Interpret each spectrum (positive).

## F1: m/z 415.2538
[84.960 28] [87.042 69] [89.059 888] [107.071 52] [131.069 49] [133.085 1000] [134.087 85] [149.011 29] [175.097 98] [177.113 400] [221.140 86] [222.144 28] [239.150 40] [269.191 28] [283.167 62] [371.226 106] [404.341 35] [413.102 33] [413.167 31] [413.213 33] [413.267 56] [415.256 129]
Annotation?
Likely Nonaethylene glycol, OCCOCCOCCOCCOCCOCCOCCOCCOCCO (C18H38O10, [M+H]+). Class: Organooxygen compounds. A better scan would help confirm this. (p = 0.90). Retention time: 2.2 min.
Annotated peaks: 415.256 = C18H39O10+ precursor | 371.226 = C16H35O9+ loss of C2H4O | 133.085 = C6H13O3+ from *CCOCCOCCO | 131.069 = C6H11O3+ | 89.059 = C4H9O2+ from *CCOCCO
Structure candidates for C18H38O10 [M+H]+, most likely first: 90% Nonaethylene glycol, OCCOCCOCCOCCOCCOCCOCCOCCOCCO | 10% none of these

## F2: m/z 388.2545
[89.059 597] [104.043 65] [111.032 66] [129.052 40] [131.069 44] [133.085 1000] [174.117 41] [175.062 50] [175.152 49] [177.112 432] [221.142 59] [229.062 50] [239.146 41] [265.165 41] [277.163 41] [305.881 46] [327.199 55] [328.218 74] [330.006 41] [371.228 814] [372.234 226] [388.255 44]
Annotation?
Likely Octaethylene glycol, OCCOCCOCCOCCOCCOCCOCCOCCO (C16H34O9, [M+NH4]+). Class: Organooxygen compounds. (p = 0.87). Retention time: 2.2 min.
Annotated peaks: 388.255 = C16H38NO9+ precursor | 327.199 = C14H31O8+ from *OCCOCCOCCOCCOCCOCCOCCO | 277.163 = C13H25O6+ loss of C3H13NO3 | 177.112 = C8H17O4+ from *CCOCCOCCOCCO | 133.085 = C6H13O3+ from *CCOCCOCCO | 131.069 = C6H11O3+ | 89.059 = C4H9O2+ from *CCOCCO
Structure candidates for C16H34O9 [M+NH4]+, most likely first: 87% Octaethylene glycol, OCCOCCOCCOCCOCCOCCOCCOCCO | 13% none of these

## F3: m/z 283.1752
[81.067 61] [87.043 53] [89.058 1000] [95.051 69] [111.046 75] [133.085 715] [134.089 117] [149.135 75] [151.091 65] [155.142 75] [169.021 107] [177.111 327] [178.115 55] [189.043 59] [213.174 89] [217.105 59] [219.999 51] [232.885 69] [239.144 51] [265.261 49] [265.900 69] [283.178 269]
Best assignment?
The ion is C12H27O7+. A better scan would help confirm this. Retention time: 2.2 min.

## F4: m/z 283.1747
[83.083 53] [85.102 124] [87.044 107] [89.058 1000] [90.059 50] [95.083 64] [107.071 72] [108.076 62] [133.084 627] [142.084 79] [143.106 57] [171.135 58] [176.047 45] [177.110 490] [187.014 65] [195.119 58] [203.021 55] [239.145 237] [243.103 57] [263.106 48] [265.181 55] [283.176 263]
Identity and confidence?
The ion is C12H27O7+. A better scan would help confirm this. Retention time: 2.3 min.

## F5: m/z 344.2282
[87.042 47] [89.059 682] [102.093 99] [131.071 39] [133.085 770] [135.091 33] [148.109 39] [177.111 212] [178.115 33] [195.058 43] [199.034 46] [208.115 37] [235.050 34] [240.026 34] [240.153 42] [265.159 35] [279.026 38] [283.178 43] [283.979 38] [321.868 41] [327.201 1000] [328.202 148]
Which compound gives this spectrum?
Tentatively heptaethylene glycol, OCCOCCOCCOCCOCCOCCOCCO (C14H30O8, [M+NH4]+). Class: Organooxygen compounds. (p = 0.52). Retention time: 2.3 min.
Annotated peaks: 177.111 = C8H17O4+ loss of C6H17NO4 | 133.085 = C6H13O3+ | 89.059 = C4H9O2+
Structure candidates for C14H30O8 [M+NH4]+, most likely first: 52% heptaethylene glycol, OCCOCCOCCOCCOCCOCCOCCO | 48% none of these

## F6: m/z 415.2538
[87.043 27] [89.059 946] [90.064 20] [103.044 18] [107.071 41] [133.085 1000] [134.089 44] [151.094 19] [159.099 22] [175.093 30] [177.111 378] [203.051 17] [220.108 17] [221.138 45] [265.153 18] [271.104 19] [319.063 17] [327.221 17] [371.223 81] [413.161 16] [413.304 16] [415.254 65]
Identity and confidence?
Tentatively Nonaethylene glycol, OCCOCCOCCOCCOCCOCCOCCOCCOCCO (C18H38O10, [M+H]+). Class: Organooxygen compounds. (p = 0.55). Retention time: 2.3 min.
Annotated peaks: 415.254 = C18H39O10+ precursor | 221.138 = C10H21O5+ loss of C8H18O5 | 177.111 = C8H17O4+ | 133.085 = C6H13O3+ | 107.071 = C4H11O3+ | 89.059 = C4H9O2+
Structure candidates for C18H38O10 [M+H]+, most likely first: 55% Nonaethylene glycol, OCCOCCOCCOCCOCCOCCOCCOCCOCCO | 45% none of these

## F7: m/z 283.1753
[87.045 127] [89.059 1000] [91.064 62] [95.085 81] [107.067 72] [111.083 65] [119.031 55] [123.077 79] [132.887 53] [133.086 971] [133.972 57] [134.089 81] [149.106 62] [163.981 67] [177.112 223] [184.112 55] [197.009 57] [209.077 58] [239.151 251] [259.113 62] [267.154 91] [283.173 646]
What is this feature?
Tentatively Hexaethylene glycol, OCCOCCOCCOCCOCCOCCO (C12H26O7, [M+H]+). A better scan would help confirm this. (p = 0.53). Retention time: 2.3 min.
Annotated peaks: 283.173 = C12H27O7+ precursor | 177.112 = C8H17O4+ loss of C4H10O3 | 133.086 = C6H13O3+ loss of C6H14O4 | 95.085 = C7H11+ loss of C5H16O7 | 89.059 = C4H9O2+ loss of C8H18O5
Structure candidates for C12H26O7 [M+H]+, most likely first: 53% Hexaethylene glycol, OCCOCCOCCOCCOCCOCCO | 47% none of these

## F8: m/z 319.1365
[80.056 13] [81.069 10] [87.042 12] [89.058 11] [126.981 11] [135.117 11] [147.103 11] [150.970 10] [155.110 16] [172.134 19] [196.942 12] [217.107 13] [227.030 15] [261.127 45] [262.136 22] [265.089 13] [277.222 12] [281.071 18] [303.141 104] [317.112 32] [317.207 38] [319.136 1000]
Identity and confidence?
Tentative composition C12H24NaO8+. Another ion of the same compound would help confirm this. Retention time: 2.3 min.

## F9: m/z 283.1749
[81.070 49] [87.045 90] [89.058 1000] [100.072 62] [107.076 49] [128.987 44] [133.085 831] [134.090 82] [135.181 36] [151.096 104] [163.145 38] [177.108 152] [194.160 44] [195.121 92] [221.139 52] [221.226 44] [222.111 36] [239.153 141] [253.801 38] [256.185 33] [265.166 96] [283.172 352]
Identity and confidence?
Tentatively Hexaethylene glycol, OCCOCCOCCOCCOCCOCCO (C12H26O7, [M+H]+). A better scan would help confirm this. (p = 0.54). Retention time: 2.3 min.
Annotated peaks: 283.172 = C12H27O7+ precursor | 151.096 = C6H15O4+ loss of C6H12O3 | 133.085 = C6H13O3+ loss of C6H14O4 | 89.058 = C4H9O2+ loss of C8H18O5 | 81.070 = C6H9+
Structure candidates for C12H26O7 [M+H]+, most likely first: 54% Hexaethylene glycol, OCCOCCOCCOCCOCCOCCO | 46% none of these

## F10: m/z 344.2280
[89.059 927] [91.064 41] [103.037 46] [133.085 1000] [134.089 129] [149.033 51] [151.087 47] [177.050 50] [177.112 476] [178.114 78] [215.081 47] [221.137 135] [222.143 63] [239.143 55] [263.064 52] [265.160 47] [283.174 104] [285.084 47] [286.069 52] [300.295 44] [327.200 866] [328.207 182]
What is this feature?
Tentatively heptaethylene glycol, OCCOCCOCCOCCOCCOCCOCCO (C14H30O8, [M+NH4]+). Class: Organooxygen compounds. (p = 0.52). Retention time: 2.3 min.
Annotated peaks: 327.200 = C14H31O8+ loss of NH3 | 283.174 = C12H27O7+ loss of C2H7NO | 177.112 = C8H17O4+ loss of C6H17NO4 | 133.085 = C6H13O3+ | 89.059 = C4H9O2+
Structure candidates for C14H30O8 [M+NH4]+, most likely first: 52% heptaethylene glycol, OCCOCCOCCOCCOCCOCCOCCO | 48% none of these

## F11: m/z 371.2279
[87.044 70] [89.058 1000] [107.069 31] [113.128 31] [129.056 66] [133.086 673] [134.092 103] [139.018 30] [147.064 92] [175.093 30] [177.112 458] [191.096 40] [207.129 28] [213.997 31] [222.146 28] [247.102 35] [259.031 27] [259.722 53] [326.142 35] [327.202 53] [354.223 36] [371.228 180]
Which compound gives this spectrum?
The ion is C16H35O9+. A better scan would help confirm this. Retention time: 2.3 min.

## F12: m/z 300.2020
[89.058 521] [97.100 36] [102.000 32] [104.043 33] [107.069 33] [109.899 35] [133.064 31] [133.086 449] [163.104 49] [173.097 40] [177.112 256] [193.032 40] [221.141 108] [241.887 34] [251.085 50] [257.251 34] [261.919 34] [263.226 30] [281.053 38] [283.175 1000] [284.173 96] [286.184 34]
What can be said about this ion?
Tentatively Hexaethylene glycol, OCCOCCOCCOCCOCCOCCO (C12H26O7, [M+NH4]+). A better scan would help confirm this. (p = 0.54). Retention time: 2.3 min.
Annotated peaks: 283.175 = C12H27O7+ loss of NH3 | 133.086 = C6H13O3+ loss of C6H17NO4
Structure candidates for C12H26O7 [M+NH4]+, most likely first: 54% Hexaethylene glycol, OCCOCCOCCOCCOCCOCCO | 46% none of these

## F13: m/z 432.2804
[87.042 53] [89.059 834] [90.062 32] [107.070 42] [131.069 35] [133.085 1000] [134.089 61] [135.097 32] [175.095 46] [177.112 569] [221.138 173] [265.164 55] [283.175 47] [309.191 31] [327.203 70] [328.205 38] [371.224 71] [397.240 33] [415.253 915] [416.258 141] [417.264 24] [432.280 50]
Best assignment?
Likely Nonaethylene glycol, OCCOCCOCCOCCOCCOCCOCCOCCOCCO (C18H38O10, [M+NH4]+). Class: Organooxygen compounds. (p = 0.86). Retention time: 2.3 min.
Annotated peaks: 432.280 = C18H42NO10+ precursor | 415.253 = C18H39O10+ loss of NH3 | 283.175 = C12H27O7+ from *OCCOCCOCCOCCOCCOCCO | 221.138 = C10H21O5+ from *CCOCCOCCOCCOCCO | 177.112 = C8H17O4+ from *CCOCCOCCOCCO | 175.095 = C8H15O4+ | 133.085 = C6H13O3+ from *CCOCCOCCO | 107.070 = C4H11O3+ from *OCCOCCO | 89.059 = C4H9O2+ from *CCOCCO
Structure candidates for C18H38O10 [M+NH4]+, most likely first: 86% Nonaethylene glycol, OCCOCCOCCOCCOCCOCCOCCOCCOCCO | 14% none of these

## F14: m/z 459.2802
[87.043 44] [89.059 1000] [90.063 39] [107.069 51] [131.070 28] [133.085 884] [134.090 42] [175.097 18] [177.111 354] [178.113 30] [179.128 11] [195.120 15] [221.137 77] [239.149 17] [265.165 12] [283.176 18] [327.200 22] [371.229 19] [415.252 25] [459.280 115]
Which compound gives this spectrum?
Likely decaethylene glycol, OCCOCCOCCOCCOCCOCCOCCOCCOCCOCCO (C20H42O11, [M+H]+). Class: Organooxygen compounds. (p = 0.90). Retention time: 2.4 min.
Annotated peaks: 459.280 = C20H43O11+ precursor | 221.137 = C10H21O5+ from *CCOCCOCCOCCOCCO | 177.111 = C8H17O4+ from *CCOCCOCCOCCO | 133.085 = C6H13O3+ from *CCOCCOCCO | 107.069 = C4H11O3+ from *OCCOCCO | 89.059 = C4H9O2+ from *CCOCCO | 87.043 = C4H7O2+
Structure candidates for C20H42O11 [M+H]+, most likely first: 90% decaethylene glycol, OCCOCCOCCOCCOCCOCCOCCOCCOCCOCCO | 10% none of these

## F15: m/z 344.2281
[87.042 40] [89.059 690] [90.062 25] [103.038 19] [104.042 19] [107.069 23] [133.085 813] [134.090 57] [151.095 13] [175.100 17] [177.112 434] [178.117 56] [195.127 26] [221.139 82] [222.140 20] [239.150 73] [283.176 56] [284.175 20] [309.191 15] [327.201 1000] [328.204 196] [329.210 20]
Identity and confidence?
Tentatively heptaethylene glycol, OCCOCCOCCOCCOCCOCCOCCO (C14H30O8, [M+NH4]+). Class: Organooxygen compounds. (p = 0.54). Retention time: 2.4 min.
Annotated peaks: 177.112 = C8H17O4+ loss of C6H17NO4 | 133.085 = C6H13O3+ | 89.059 = C4H9O2+
Structure candidates for C14H30O8 [M+NH4]+, most likely first: 54% heptaethylene glycol, OCCOCCOCCOCCOCCOCCOCCO | 46% none of these

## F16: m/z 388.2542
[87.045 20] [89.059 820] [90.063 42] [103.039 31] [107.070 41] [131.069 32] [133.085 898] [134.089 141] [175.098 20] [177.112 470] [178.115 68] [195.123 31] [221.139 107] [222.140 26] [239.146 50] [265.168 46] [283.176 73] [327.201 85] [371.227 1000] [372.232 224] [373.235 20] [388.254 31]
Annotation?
Likely Octaethylene glycol, OCCOCCOCCOCCOCCOCCOCCOCCO (C16H34O9, [M+NH4]+). Class: Organooxygen compounds. (p = 0.90). Retention time: 2.5 min.
Annotated peaks: 388.254 = C16H38NO9+ precursor | 371.227 = C16H35O9+ loss of NH3 | 327.201 = C14H31O8+ from *OCCOCCOCCOCCOCCOCCOCCO | 177.112 = C8H17O4+ from *CCOCCOCCOCCO | 133.085 = C6H13O3+ from *CCOCCOCCO | 107.070 = C4H11O3+ from *OCCOCCO | 89.059 = C4H9O2+ from *CCOCCO
Structure candidates for C16H34O9 [M+NH4]+, most likely first: 90% Octaethylene glycol, OCCOCCOCCOCCOCCOCCOCCOCCO | 10% none of these

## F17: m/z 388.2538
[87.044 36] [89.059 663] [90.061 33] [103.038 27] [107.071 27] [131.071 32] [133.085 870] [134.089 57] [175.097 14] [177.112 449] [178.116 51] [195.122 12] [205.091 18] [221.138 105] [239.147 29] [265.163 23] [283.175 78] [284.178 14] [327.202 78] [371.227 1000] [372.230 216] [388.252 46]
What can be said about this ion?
The ion is C16H38NO9+. Class: Organooxygen compounds. (p = 0.99). Retention time: 2.5 min.
Annotated peaks: 388.252 = C16H38NO9+ precursor | 177.112 = C8H17O4+ | 133.085 = C6H13O3+ | 89.059 = C4H9O2+

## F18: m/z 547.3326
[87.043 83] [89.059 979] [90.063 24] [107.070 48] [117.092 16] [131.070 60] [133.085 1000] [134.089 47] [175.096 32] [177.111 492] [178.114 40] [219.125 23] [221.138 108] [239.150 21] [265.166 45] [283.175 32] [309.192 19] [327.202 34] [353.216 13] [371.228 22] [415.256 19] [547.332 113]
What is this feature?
Likely dodecaethylene glycol, OCCOCCOCCOCCOCCOCCOCCOCCOCCOCCOCCOCCO (C24H50O13, [M+H]+). Class: Organooxygen compounds. (p = 0.71). Retention time: 2.5 min.
Annotated peaks: 547.332 = C24H51O13+ precursor | 177.111 = C8H17O4+ from *CCOCCOCCOCCO | 133.085 = C6H13O3+ from *CCOCCOCCO | 131.070 = C6H11O3+ | 107.070 = C4H11O3+ from *OCCOCCO | 89.059 = C4H9O2+ from *CCOCCO
Structure candidates for C24H50O13 [M+H]+, most likely first: 71% dodecaethylene glycol, OCCOCCOCCOCCOCCOCCOCCOCCOCCOCCOCCOCCO | 29% none of these

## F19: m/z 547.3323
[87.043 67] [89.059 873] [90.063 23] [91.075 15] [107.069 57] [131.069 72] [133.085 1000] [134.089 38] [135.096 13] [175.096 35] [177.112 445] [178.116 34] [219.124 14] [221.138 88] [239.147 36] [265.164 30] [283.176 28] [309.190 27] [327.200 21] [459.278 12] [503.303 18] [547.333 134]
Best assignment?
Likely dodecaethylene glycol, OCCOCCOCCOCCOCCOCCOCCOCCOCCOCCOCCOCCO (C24H50O13, [M+H]+). Class: Organooxygen compounds. (p = 0.70). Retention time: 2.6 min.
Annotated peaks: 547.333 = C24H51O13+ precursor | 221.138 = C10H21O5+ from *CCOCCOCCOCCOCCO | 177.112 = C8H17O4+ from *CCOCCOCCOCCO | 133.085 = C6H13O3+ from *CCOCCOCCO | 107.069 = C4H11O3+ from *OCCOCCO | 89.059 = C4H9O2+ from *CCOCCO
Structure candidates for C24H50O13 [M+H]+, most likely first: 70% dodecaethylene glycol, OCCOCCOCCOCCOCCOCCOCCOCCOCCOCCOCCOCCO | 30% none of these

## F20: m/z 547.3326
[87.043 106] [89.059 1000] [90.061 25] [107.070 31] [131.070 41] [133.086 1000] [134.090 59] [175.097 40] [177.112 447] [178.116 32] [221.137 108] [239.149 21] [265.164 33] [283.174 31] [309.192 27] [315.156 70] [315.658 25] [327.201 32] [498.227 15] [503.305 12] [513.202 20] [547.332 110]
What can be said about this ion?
Likely dodecaethylene glycol, OCCOCCOCCOCCOCCOCCOCCOCCOCCOCCOCCOCCO (C24H50O13, [M+H]+). Class: Organooxygen compounds. (p = 0.71). Retention time: 2.6 min.
Annotated peaks: 547.332 = C24H51O13+ precursor | 221.137 = C10H21O5+ from *CCOCCOCCOCCOCCO | 177.112 = C8H17O4+ from *CCOCCOCCOCCO | 133.086 = C6H13O3+ from *CCOCCOCCO | 131.070 = C6H11O3+ | 89.059 = C4H9O2+ from *CCOCCO | 87.043 = C4H7O2+
Structure candidates for C24H50O13 [M+H]+, most likely first: 71% dodecaethylene glycol, OCCOCCOCCOCCOCCOCCOCCOCCOCCOCCOCCOCCO | 29% none of these

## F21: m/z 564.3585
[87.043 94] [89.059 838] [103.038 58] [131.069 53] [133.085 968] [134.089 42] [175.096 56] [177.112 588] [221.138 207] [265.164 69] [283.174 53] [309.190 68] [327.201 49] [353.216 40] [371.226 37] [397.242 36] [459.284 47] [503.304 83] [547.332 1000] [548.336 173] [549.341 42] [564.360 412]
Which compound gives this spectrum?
Best structure, with high confidence: dodecaethylene glycol, OCCOCCOCCOCCOCCOCCOCCOCCOCCOCCOCCOCCO (C24H50O13, [M+NH4]+). Class: Organooxygen compounds. (p = 0.97). Retention time: 2.6 min.
Annotated peaks: 564.360 = C24H54NO13+ precursor | 503.304 = C22H47O12+ from *OCCOCCOCCOCCOCCOCCOCCOCCOCCOCCOCCO | 309.190 = C14H29O7+ from *CCOCCOCCOCCOCCOCCOCCO | 283.174 = C12H27O7+ from *OCCOCCOCCOCCOCCOCCO | 265.164 = C12H25O6+ from *CCOCCOCCOCCOCCOCCO | 221.138 = C10H21O5+ from *CCOCCOCCOCCOCCO | 177.112 = C8H17O4+ from *CCOCCOCCOCCO | 175.096 = C8H15O4+ | 133.085 = C6H13O3+ from *CCOCCOCCO | 131.069 = C6H11O3+ | 103.038 = C4H7O3+ | 89.059 = C4H9O2+ from *CCOCCO | 87.043 = C4H7O2+
Structure candidates for C24H50O13 [M+NH4]+, most likely first: 97% dodecaethylene glycol, OCCOCCOCCOCCOCCOCCOCCOCCOCCOCCOCCOCCO | 3% none of these

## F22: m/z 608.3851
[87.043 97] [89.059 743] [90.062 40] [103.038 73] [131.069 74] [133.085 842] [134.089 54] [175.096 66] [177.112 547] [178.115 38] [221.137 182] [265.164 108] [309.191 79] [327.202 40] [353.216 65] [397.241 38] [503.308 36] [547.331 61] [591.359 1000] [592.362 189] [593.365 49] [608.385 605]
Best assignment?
The ion is C26H58NO14+. Class: Organooxygen compounds. (p = 1.00). Retention time: 2.7 min.
Annotated peaks: 608.385 = C26H58NO14+ precursor | 547.331 = C24H51O13+ loss of C2H7NO | 265.164 = C12H25O6+ | 221.137 = C10H21O5+ | 177.112 = C8H17O4+ | 175.096 = C8H15O4+ | 133.085 = C6H13O3+ | 131.069 = C6H11O3+ | 103.038 = C4H7O3+ | 89.059 = C4H9O2+ | 87.043 = C4H7O2+

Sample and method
Organism or sample type: Homo sapiens
MS platform: maXis
Method: maXis QTOF LC-MS
Project: American Gut Project - Subset of High vs Low Plant Eaters - MZmine Processing for FBMN
Repository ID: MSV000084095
